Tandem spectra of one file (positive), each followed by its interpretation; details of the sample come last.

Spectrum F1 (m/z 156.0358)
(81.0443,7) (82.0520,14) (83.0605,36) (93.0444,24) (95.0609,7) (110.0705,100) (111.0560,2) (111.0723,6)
Fragments with one fitting formula: 95.0609 C5H7N2+, 83.0605 C4H7N2+, 81.0443 C4H5N2+. No confident formula. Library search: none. tR 0.2 min.

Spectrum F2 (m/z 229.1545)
(70.0654,10)[C4H8N+] (84.0800,2) (85.0285,100)[C4H5O2+] (86.0967,7)[C5H12N+] (116.0702,11)[C5H10NO2+] (129.0773,3) (144.1010,11)[C7H14NO2+] (173.0809,7)
The ion is C11H21N2O3+. This scan alone may not settle the call. Estimated probability 0.96. tR 0.8 min.

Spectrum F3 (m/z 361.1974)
(114.0550,4)[C5H8NO2+] (163.0729,5) (164.1061,14)[C10H14NO+] (182.1167,7)[C10H16NO2+] (194.0823,5) (200.1275,100)[C10H18NO3+] (201.1304,8) (218.1369,20)[C10H20NO4+] (307.1663,14)[C16H23N2O4+] (325.1736,7)[C16H25N2O5+]
Best ion formula, uncertain: C16H29N2O7+. Estimated probability 0.88. tR 1.3 min.

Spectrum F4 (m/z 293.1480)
(120.0800,12)[C8H10N+] (129.1016,7)[C6H13N2O+] (144.0802,100)[C10H10N+] (145.0851,13) (146.0585,15)[C9H8NO+] (149.0124,6) (170.0581,10) (185.1093,5) (188.0696,44)[C11H10NO2+]
Best ion formula, uncertain: C15H21N2O4+. Estimated probability 0.66. tR 1.5 min.
Structure candidates for C15H20N2O4 [M+H]+, most likely first: NCCc1cn(C2OC(CO)C(O)C2O)c2ccccc12 (in silico), p=0.15; not listed, p=0.85

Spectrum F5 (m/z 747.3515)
(213.0874,19) (231.0585,24) (242.1488,19)[C11H20N3O3+] (287.1363,24) (305.1436,28) (330.1282,100) (331.1294,13) (443.2078,26) (571.2726,22) (672.3229,12)
Likely formula C30H50N8O14 ([M+H]+, ion C30H51N8O14+). Estimated probability 0.88. tR 2.9 min.

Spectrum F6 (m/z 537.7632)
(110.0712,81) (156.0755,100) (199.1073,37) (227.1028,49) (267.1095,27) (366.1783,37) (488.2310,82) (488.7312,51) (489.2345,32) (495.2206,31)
No confident formula. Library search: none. tR 2.9 min.

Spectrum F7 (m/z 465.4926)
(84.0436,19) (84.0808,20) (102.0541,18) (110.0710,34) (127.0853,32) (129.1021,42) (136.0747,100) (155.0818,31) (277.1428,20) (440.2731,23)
Fragments with one fitting formula: 102.0541 C4H8NO2+, 84.0808 C5H10N+. Commonly read as 84.0808 (lysine or pipecolate immonium), though other structures fit. No confident formula. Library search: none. tR 3.1 min.

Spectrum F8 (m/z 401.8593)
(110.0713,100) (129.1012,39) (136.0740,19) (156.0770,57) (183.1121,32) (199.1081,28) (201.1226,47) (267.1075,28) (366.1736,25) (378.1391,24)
No confident formula. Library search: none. tR 3.1 min.

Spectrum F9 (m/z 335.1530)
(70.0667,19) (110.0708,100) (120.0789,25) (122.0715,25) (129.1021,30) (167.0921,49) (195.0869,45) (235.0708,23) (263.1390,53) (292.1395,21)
No confident formula. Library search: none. tR 3.1 min.

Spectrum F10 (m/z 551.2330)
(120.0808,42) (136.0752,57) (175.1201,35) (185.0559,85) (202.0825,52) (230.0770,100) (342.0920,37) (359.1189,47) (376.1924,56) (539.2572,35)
Fragments with one fitting formula: 120.0808 C8H10N+. Commonly read as 120.0808 (phenylalanine immonium), though other structures fit. No confident formula. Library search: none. tR 3.1 min.

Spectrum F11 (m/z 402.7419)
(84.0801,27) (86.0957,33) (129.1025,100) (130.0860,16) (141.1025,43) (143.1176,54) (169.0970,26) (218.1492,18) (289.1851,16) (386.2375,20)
Fragments with one fitting formula: 141.1025 C7H13N2O+, 129.1025 C6H13N2O+, 86.0957 C5H12N+, 84.0801 C5H10N+. Commonly read as 86.0957 (leucine or isoleucine immonium), 84.0801 (lysine or pipecolate immonium), though other structures fit. No confident formula. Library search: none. tR 3.2 min.

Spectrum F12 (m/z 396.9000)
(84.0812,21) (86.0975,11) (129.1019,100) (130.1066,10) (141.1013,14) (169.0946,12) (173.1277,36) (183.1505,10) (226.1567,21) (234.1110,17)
Fragments with one fitting formula: 84.0812 C5H10N+. Commonly read as 84.0812 (lysine or pipecolate immonium), though other structures fit. No confident formula. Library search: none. tR 3.2 min.

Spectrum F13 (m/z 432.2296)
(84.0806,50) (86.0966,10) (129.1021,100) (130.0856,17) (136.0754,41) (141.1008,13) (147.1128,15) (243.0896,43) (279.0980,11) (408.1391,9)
Fragments with one fitting formula: 86.0966 C5H12N+, 84.0806 C5H10N+. Commonly read as 84.0806 (lysine or pipecolate immonium), though other structures fit. No confident formula. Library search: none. tR 3.2 min.

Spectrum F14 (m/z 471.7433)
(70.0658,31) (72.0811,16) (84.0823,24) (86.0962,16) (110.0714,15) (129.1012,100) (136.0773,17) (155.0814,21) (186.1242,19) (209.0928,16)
Fragments with one fitting formula: 86.0962 C5H12N+, 72.0811 C4H10N+, 70.0658 C4H8N+. Commonly read as 86.0962 (leucine or isoleucine immonium), 70.0658 (proline immonium), though other structures fit. No confident formula. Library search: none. tR 3.3 min.

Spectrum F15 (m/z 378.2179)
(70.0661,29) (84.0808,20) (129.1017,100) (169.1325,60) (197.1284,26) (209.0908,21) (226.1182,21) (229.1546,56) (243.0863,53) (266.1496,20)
Fragments with one fitting formula: 84.0808 C5H10N+, 70.0661 C4H8N+. Commonly read as 84.0808 (lysine or pipecolate immonium), 70.0661 (proline immonium), though other structures fit. No confident formula. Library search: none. tR 3.3 min.

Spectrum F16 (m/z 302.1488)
(114.0541,8)[C5H8NO2+] (116.0685,8) (130.0652,13)[C9H8N+] (132.0800,36)[C9H10N+] (142.0651,6)[C10H8N+] (144.0786,10) (159.0916,100)[C10H11N2+] (160.0918,11) (170.0608,16) (285.1212,8)[C16H17N2O3+]
[M+H]+ of C16H19N3O3; probably trp-pro, NC(Cc1c[nH]c2ccccc12)C(=O)N1CCCC1C(=O)O or a near isomer. Estimated probability 0.84. tR 3.3 min.
Structure candidates for C16H19N3O3 [M+H]+, most likely first: trp-pro, NC(Cc1c[nH]c2ccccc12)C(=O)N1CCCC1C(=O)O, p=0.84; not listed, p=0.16

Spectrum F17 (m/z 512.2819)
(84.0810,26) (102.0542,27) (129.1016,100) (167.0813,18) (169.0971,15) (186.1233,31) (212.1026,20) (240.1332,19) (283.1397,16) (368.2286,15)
Fragments with one fitting formula: 102.0542 C4H8NO2+, 84.0810 C5H10N+. Commonly read as 84.0810 (lysine or pipecolate immonium), though other structures fit. No confident formula. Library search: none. tR 3.3 min.

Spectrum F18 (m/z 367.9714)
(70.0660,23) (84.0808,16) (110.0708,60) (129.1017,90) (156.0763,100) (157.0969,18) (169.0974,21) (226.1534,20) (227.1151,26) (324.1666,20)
Fragments with one fitting formula: 84.0808 C5H10N+, 70.0660 C4H8N+. Commonly read as 84.0808 (lysine or pipecolate immonium), 70.0660 (proline immonium), though other structures fit. No confident formula. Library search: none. tR 3.3 min.

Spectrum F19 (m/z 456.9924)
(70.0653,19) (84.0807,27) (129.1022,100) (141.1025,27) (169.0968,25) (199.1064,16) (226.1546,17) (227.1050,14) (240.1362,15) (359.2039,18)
Fragments with one fitting formula: 141.1025 C7H13N2O+, 84.0807 C5H10N+, 70.0653 C4H8N+. Commonly read as 84.0807 (lysine or pipecolate immonium), 70.0653 (proline immonium), though other structures fit. No confident formula. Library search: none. tR 3.3 min.

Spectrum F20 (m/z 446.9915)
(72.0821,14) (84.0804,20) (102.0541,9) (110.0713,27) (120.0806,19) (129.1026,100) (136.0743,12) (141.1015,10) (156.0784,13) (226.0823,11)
Fragments with one fitting formula: 129.1026 C6H13N2O+, 120.0806 C8H10N+, 102.0541 C4H8NO2+, 84.0804 C5H10N+. Commonly read as 120.0806 (phenylalanine immonium), 84.0804 (lysine or pipecolate immonium), though other structures fit. No confident formula. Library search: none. tR 3.4 min.

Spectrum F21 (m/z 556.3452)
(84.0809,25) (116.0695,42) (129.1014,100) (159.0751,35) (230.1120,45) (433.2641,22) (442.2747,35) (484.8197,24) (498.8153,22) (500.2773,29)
Fragments with one fitting formula: 116.0695 C5H10NO2+, 84.0809 C5H10N+. Commonly read as 84.0809 (lysine or pipecolate immonium), though other structures fit. No confident formula. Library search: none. tR 3.4 min.

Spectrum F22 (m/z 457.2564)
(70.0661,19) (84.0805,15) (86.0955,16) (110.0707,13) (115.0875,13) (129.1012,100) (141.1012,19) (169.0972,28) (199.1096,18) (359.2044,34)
Fragments with one fitting formula: 86.0955 C5H12N+, 84.0805 C5H10N+, 70.0661 C4H8N+. Commonly read as 86.0955 (leucine or isoleucine immonium), 70.0661 (proline immonium), though other structures fit. No confident formula. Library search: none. tR 3.4 min.

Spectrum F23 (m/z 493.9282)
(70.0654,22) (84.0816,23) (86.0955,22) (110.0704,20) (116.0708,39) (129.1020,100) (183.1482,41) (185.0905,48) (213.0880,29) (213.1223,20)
Fragments with one fitting formula: 116.0708 C5H10NO2+, 110.0704 C5H8N3+, 86.0955 C5H12N+, 84.0816 C5H10N+, 70.0654 C4H8N+. Commonly read as 110.0704 (histidine immonium), 86.0955 (leucine or isoleucine immonium), 84.0816 (lysine or pipecolate immonium), though other structures fit. No confident formula. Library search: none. tR 3.4 min.

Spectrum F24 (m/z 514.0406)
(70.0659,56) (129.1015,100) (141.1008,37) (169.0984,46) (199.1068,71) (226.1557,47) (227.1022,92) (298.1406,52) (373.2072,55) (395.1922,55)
Fragments with one fitting formula: 70.0659 C4H8N+. Commonly read as 70.0659 (proline immonium), though other structures fit. No confident formula. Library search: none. tR 3.4 min.

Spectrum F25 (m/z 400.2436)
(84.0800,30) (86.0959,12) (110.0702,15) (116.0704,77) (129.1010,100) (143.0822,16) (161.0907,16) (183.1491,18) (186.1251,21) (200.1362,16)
Fragments with one fitting formula: 161.0907 C6H13N2O3+, 116.0704 C5H10NO2+, 86.0959 C5H12N+, 84.0800 C5H10N+. Commonly read as 84.0800 (lysine or pipecolate immonium), though other structures fit. No confident formula. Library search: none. tR 3.4 min.

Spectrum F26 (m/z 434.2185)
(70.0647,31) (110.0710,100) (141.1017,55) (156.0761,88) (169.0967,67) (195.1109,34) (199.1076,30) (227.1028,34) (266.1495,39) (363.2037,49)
Fragments with one fitting formula: 70.0647 C4H8N+. Commonly read as 70.0647 (proline immonium), though other structures fit. No confident formula. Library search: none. tR 3.5 min.

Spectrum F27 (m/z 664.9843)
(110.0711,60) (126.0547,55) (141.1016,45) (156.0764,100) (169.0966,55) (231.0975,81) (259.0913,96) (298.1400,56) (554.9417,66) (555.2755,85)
No confident formula. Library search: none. tR 3.5 min.

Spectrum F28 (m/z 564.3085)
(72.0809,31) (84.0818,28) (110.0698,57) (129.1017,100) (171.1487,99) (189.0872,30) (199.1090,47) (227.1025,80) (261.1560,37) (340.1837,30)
Best ion formula, uncertain: C28H48NNaO7P+. The call may need more than this one scan. tR 3.5 min.

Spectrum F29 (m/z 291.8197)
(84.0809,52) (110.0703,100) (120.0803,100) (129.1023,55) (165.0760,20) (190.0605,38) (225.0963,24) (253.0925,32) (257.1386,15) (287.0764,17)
Fragments with one fitting formula: 84.0809 C5H10N+. Commonly read as 84.0809 (lysine or pipecolate immonium), though other structures fit. No confident formula. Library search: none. tR 3.6 min.

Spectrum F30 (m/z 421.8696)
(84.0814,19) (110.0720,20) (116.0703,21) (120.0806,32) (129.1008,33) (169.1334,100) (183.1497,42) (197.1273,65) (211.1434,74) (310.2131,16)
Fragments with one fitting formula: 120.0806 C8H10N+, 116.0703 C5H10NO2+, 84.0814 C5H10N+. Commonly read as 120.0806 (phenylalanine immonium), 84.0814 (lysine or pipecolate immonium), though other structures fit. No confident formula. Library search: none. tR 3.6 min.

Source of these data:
Source given for the study: food metagenome
MS platform: maXis
Food type: Chuck_roast_raw
Extract: ethanol
Material: boneless chuck roast
Setting: food
Method: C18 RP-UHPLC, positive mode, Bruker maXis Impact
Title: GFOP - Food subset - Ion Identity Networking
